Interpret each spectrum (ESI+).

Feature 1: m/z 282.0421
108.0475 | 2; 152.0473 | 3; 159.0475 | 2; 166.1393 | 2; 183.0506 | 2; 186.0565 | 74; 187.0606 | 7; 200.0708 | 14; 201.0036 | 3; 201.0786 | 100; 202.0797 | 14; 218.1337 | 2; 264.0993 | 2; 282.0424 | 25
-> Reads as metal adduct ion. (p = 0.51). RT 175 s.

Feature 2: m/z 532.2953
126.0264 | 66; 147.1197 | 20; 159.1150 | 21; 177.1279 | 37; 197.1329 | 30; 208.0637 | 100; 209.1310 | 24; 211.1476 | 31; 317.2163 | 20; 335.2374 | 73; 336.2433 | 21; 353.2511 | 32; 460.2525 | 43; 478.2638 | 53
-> Main product ions: 478.2638 C26H40NO5S+, 460.2525 C26H38NO4S+, 208.0637 C7H14NO4S+. Best ion formula, uncertain: C26H46NO8S+. Likely class: Steroids and steroid derivatives. (p = 0.81). RT 186 s.
Candidates for C26H45NO8S [M+H]+, with the chance of each: CC(CCC(=O)NCCS(=O)(=O)O)C1CCC2(O)C3C(O)CC4CC(O)CC(O)C4(C)C3CCC12C (16%); CC(CCC(=O)NCCS(=O)(=O)O)C1CCC2C3C(O)CC4C(O)C(O)CCC4(C)C3CC(O)C12C (9%); CC(CCC(=O)NCCS(=O)(=O)O)C1CCC2C3C(O)C(O)C4CC(O)CCC4(C)C3CC(O)C12C (in silico) (3%); not listed (72%)

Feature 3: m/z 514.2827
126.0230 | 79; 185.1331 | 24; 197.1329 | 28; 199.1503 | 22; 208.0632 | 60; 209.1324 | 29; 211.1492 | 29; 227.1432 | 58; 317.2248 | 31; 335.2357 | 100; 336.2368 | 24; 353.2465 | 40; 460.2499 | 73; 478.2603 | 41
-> Fragments: 460.2499 C26H38NO4S+, 335.2357 C24H31O+, 208.0632 C7H14NO4S+, 126.0230 C2H8NO3S+. Tentatively 7-oxo-taurodeoxycholate, CC(CCC(=O)NCCS(=O)(=O)O)C1CCC2C3C(=O)CC4CC(O)CCC4(C)C3CC(O)C12C (C26H43NO7S, [M+H]+). Likely class: Steroids and steroid derivatives. (p = 0.52). RT 204 s.
Candidates for C26H43NO7S [M+H]+, with the chance of each: 7-oxo-taurodeoxycholate, CC(CCC(=O)NCCS(=O)(=O)O)C1CCC2C3C(=O)CC4CC(O)CCC4(C)C3CC(O)C12C (52%); not listed (48%)

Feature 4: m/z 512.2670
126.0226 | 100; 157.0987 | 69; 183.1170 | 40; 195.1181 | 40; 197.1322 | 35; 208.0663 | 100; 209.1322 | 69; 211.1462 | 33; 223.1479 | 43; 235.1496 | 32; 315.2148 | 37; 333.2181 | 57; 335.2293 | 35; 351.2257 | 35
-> Fragments: 223.1479 C17H19+, 209.1322 C16H17+, 126.0226 C2H8NO3S+. Ion formula C26H42NO7S+; adduct and structure open. Likely class: Steroids and steroid derivatives. (p = 0.99). RT 208 s.

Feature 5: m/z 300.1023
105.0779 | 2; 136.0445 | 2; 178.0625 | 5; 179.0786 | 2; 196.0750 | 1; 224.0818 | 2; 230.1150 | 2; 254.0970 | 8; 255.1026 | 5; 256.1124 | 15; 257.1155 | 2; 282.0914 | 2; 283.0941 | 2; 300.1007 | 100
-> Peaks explained: 256.1124 C19H14N+, 254.0970 C19H12N+. Best ion formula, uncertain: C20H14NO2+. (p = 0.50). RT 211 s.

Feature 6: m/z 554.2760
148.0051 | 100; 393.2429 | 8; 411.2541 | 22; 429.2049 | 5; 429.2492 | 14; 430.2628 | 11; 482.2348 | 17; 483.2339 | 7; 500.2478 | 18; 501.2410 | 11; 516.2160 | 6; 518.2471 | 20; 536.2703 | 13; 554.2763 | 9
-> Ion C26H45NNaO8S+, likely [M+Na]+ of C26H45NO8S; structure open. Likely class: Steroids and steroid derivatives. (p = 0.90). RT 211 s.
Candidates for C26H45NO8S [M+Na]+, with the chance of each: CC(CCC(=O)NCCS(=O)(=O)O)C1CCC2C3C(O)C(O)C4CC(O)CCC4(C)C3CC(O)C12C (in silico) (8%); CC(CCC(=O)NCCS(=O)(=O)O)C1CCC2C3C(O)CC4C(O)C(O)CCC4(C)C3CC(O)C12C (4%); not listed (88%)

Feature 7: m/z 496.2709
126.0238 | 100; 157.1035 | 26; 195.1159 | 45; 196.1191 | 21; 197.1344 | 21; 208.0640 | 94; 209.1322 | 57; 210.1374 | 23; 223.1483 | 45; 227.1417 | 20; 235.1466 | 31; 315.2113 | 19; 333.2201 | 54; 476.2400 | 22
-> Fragment formulas: 333.2201 C24H29O+, 209.1322 C16H17+, 208.0640 C7H14NO4S+. Ion formula C26H42NO6S+; adduct and structure open. Likely class: Steroids and steroid derivatives. (p = 0.94). RT 213 s.

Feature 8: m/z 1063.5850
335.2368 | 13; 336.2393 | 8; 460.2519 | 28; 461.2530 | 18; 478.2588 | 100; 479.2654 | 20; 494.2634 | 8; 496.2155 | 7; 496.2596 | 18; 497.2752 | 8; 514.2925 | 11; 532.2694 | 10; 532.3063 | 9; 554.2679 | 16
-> Ion C52H91N2O16S2+, likely [2M+H]+ of C26H45NO8S; structure open. Likely class: Steroids and steroid derivatives. This ion alone may not settle the call. (p = 0.88). RT 214 s.

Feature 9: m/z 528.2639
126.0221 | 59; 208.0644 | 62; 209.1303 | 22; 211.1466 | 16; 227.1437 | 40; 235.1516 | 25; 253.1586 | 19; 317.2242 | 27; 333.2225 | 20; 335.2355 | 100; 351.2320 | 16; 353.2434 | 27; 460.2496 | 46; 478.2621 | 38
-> Assigned ions: 335.2355 C24H31O+, 208.0644 C7H14NO4S+, 126.0221 C2H8NO3S+. Best ion formula, uncertain: C26H42NO8S+. Likely class: Steroids and steroid derivatives. (p = 0.88). RT 216 s.

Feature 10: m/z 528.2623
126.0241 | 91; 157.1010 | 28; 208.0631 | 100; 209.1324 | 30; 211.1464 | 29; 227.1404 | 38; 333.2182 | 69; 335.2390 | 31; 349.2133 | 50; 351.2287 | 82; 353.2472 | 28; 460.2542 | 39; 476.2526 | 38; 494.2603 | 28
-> Peaks explained: 351.2287 C24H31O2+, 349.2133 C24H29O2+, 211.1464 C16H19+, 209.1324 C16H17+, 208.0631 C7H14NO4S+, 157.1010 C12H13+. Best ion formula, uncertain: C26H42NO8S+. (p = 0.69). RT 220 s.

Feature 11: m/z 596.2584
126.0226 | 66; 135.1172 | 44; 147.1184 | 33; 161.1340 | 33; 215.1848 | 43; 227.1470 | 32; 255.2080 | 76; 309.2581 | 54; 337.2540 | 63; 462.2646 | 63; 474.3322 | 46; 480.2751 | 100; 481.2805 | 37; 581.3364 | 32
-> Tentatively 3-Sulfocholyltaurine, CC(CCC(=O)NCCS(=O)(=O)O)C1CCC2C3C(O)CC4CC(OS(=O)(=O)O)CCC4(C)C3CC(O)C12C or a related isomer (C26H45NO10S2, [M+H]+). Likely class: Steroids and steroid derivatives. This scan alone may not settle the call. (p = 0.52). RT 221 s.
Candidates for C26H45NO10S2 [M+H]+, with the chance of each: 3-Sulfocholyltaurine, CC(CCC(=O)NCCS(=O)(=O)O)C1CCC2C3C(O)CC4CC(OS(=O)(=O)O)CCC4(C)C3CC(O)C12C (36%); CC(CCC(=O)NCCS(=O)(=O)O)C1CCC2C3C(OS(=O)(=O)O)CC4CC(O)CCC4(C)C3CC(O)C12C (12%); CC(CCC(=O)NCCS(=O)(=O)O)C1CCC2C3C(OS(=O)(=O)O)C(O)C4CC(O)CCC4(C)C3CCC12C (6%); not listed (46%)

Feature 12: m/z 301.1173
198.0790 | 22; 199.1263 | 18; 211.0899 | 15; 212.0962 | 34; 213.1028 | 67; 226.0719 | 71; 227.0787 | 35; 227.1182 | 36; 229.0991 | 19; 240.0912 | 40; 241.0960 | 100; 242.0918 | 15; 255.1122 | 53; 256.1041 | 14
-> Peaks explained: 241.0960 C14H13N2O2+, 213.1028 C13H13N2O+. Ion C16H17N2O4+, likely [M+H]+ of C16H16N2O4; structure open. (p = 0.75). RT 222 s.

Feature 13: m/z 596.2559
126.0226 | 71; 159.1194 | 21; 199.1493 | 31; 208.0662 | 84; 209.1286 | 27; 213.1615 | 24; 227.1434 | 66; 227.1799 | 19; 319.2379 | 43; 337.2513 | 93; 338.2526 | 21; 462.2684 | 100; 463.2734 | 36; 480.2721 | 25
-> Tentatively 3-Sulfocholyltaurine, CC(CCC(=O)NCCS(=O)(=O)O)C1CCC2C3C(O)CC4CC(OS(=O)(=O)O)CCC4(C)C3CC(O)C12C or a related isomer (C26H45NO10S2, [M+H]+). Likely class: Steroids and steroid derivatives. (p = 0.52). RT 224 s.
Candidates for C26H45NO10S2 [M+H]+, with the chance of each: 3-Sulfocholyltaurine, CC(CCC(=O)NCCS(=O)(=O)O)C1CCC2C3C(O)CC4CC(OS(=O)(=O)O)CCC4(C)C3CC(O)C12C (40%); CC(CCC(=O)NCCS(=O)(=O)O)C1CCC2C3C(OS(=O)(=O)O)CC4CC(O)CCC4(C)C3CC(O)C12C (13%); CC(CCC(=O)NCCS(=O)(=O)O)C1CCC2C3C(OS(=O)(=O)O)C(O)C4CC(O)CCC4(C)C3CCC12C (6%); not listed (41%)

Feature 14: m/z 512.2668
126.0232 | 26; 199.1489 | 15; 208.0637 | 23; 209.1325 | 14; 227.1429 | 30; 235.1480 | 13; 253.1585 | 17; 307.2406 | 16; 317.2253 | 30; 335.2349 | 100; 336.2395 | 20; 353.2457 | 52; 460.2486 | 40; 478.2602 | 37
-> Fragments: 353.2457 C24H33O2+, 335.2349 C24H31O+, 317.2253 C24H29+, 227.1429 C16H19O+, 208.0637 C7H14NO4S+, 126.0232 C2H8NO3S+. Best ion formula, uncertain: C26H42NO7S+. Likely class: Steroids and steroid derivatives. (p = 0.89). RT 231 s.

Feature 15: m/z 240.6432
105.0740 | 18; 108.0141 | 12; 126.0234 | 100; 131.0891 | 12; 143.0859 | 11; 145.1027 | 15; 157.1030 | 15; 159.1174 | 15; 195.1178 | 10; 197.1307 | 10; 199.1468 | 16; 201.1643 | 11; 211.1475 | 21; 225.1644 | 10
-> No annotation. RT 247 s.

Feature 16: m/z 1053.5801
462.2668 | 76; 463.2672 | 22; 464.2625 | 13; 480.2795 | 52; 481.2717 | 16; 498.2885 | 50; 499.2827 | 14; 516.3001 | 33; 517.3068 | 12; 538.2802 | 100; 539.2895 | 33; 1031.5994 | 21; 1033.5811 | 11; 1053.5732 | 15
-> Ion formula C52H90N2NaO14S2+; adduct and structure open. Likely class: Steroids and steroid derivatives. (p = 1.00). RT 252 s.

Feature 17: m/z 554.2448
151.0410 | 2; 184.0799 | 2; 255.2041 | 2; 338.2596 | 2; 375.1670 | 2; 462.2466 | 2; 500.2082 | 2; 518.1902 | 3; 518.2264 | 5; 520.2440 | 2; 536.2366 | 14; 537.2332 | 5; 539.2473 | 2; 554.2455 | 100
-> Best ion formula, uncertain: C29H36N3O8+. This scan alone may not settle the call. (p = 0.74). RT 255 s.

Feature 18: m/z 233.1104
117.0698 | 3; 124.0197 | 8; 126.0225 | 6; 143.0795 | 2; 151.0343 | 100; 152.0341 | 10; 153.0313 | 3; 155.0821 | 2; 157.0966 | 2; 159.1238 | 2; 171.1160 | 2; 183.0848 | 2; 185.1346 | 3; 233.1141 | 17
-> [M+H]+ of C13H16N2S, probably N-Cyclohexyl-1,3-benzothiazol-2-amine, c1ccc2sc(NC3CCCCC3)nc2c1. Likely class: Benzothiazoles. This scan alone may not settle the call. (p = 0.72). RT 256 s.
Candidates for C13H16N2S [M+H]+, with the chance of each: N-Cyclohexyl-1,3-benzothiazol-2-amine, c1ccc2sc(NC3CCCCC3)nc2c1 (72%); not listed (28%)

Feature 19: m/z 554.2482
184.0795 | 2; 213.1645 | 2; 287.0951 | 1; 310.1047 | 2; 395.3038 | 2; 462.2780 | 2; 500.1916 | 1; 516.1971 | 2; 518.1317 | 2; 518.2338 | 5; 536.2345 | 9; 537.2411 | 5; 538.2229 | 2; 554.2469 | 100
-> Best ion formula, uncertain: C29H36N3O8+. This scan alone may not settle the call. (p = 0.75). RT 256 s.

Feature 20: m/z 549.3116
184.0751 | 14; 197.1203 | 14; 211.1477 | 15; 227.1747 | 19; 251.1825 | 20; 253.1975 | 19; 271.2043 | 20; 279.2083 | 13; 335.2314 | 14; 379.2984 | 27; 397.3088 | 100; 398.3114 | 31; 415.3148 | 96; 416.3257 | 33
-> Ion formula C27H49O9S+; adduct and structure open. This scan alone may not settle the call. Much of the strong signal is not assigned to this ion. RT 262 s.

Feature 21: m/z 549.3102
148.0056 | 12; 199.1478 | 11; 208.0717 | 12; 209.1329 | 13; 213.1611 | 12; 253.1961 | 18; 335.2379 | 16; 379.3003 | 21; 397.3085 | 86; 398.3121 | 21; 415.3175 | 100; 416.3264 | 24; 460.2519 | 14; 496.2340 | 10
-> Peaks explained: 379.3003 C24H43OS+, 253.1961 C19H25+, 209.1329 C16H17+, 199.1478 C15H19+. Ion formula C27H49O9S+; adduct and structure open. Much of the strong signal is not assigned to this ion. RT 262 s.

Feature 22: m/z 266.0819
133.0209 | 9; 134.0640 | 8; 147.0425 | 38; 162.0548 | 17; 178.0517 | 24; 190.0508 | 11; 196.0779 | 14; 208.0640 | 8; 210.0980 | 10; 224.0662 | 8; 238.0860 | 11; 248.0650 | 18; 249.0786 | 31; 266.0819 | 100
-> Main product ions: 178.0517 C9H8NO3+, 162.0548 C9H8NO2+. Best ion formula, uncertain: C16H12NO3+. RT 266 s.

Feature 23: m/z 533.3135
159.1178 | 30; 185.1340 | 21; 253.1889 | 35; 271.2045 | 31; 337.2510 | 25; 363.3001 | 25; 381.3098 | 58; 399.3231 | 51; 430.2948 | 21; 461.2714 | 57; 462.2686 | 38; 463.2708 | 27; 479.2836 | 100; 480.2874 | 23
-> Fragment formulas: 479.2836 C27H43O5S+, 463.2708 C23H43O7S+, 461.2714 C27H41O4S+, 337.2510 C24H33O+, 271.2045 C19H27O+, 159.1178 C12H15+. Tentatively 5b-Cyprinol sulfate, CC(CCCC(CO)COS(=O)(=O)O)C1CCC2C3C(O)CC4CC(O)CCC4(C)C3CC(O)C12C or a related isomer (C27H48O8S, [M+H]+). Likely class: Steroids and steroid derivatives. (p = 0.61). RT 273 s.

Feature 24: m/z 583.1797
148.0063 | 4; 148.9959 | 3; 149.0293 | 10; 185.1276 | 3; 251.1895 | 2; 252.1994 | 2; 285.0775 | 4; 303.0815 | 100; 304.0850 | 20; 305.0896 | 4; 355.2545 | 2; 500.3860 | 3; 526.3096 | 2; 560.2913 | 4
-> Ion formula C28H32NaO12+; adduct and structure open. This scan alone may not settle the call. (p = 0.91). RT 286 s.

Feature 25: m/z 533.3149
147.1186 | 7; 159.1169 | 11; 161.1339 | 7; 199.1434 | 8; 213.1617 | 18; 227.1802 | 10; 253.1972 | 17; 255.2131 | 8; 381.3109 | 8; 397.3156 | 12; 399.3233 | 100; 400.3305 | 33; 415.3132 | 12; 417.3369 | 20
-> Peaks explained: 417.3369 C24H49O3S+, 397.3156 C24H45O2S+, 227.1802 C17H23+, 159.1169 C12H15+. Ion formula C27H49O8S+; adduct and structure open. Much of the strong signal is not assigned to this ion. RT 289 s.

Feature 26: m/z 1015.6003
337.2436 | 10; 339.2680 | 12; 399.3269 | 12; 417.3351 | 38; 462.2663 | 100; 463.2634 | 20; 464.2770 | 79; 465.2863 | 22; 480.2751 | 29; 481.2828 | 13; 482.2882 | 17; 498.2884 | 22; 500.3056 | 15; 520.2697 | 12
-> Ion C54H88NaO16+, likely [2M+Na]+ of C27H44O8; structure open. This ion alone may not settle the call. (p = 0.76). RT 289 s.

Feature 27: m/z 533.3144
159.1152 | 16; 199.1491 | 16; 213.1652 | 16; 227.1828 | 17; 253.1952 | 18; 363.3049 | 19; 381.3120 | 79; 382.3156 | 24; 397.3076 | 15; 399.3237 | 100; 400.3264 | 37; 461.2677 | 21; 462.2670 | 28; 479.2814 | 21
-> Fragments: 479.2814 C27H43O5S+, 363.3049 C24H43S+, 253.1952 C19H25+. Ion formula C27H49O8S+; adduct and structure open. Much of the strong signal is not assigned to this ion. RT 292 s.

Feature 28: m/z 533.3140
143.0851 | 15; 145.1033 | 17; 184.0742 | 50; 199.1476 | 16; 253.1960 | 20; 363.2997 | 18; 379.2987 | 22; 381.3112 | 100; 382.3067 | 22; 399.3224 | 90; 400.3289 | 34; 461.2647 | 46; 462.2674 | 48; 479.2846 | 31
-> Neutral losses: 3 H2O to 479.2846. RT 293 s.

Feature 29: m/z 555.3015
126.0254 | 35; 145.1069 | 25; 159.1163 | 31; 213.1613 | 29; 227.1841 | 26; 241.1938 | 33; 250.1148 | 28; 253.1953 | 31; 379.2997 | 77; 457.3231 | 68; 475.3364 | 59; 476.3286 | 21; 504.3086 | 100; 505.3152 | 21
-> Neutral losses: HPO3 to 475.3364, H3PO4 to 457.3231. RT 296 s.

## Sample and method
Source given for the study: animalia
MS platform: maXis
Preparation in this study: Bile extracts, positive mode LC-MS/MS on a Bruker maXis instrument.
Material: bile
Method: positive mode LC-MS/MS, maXis
Title: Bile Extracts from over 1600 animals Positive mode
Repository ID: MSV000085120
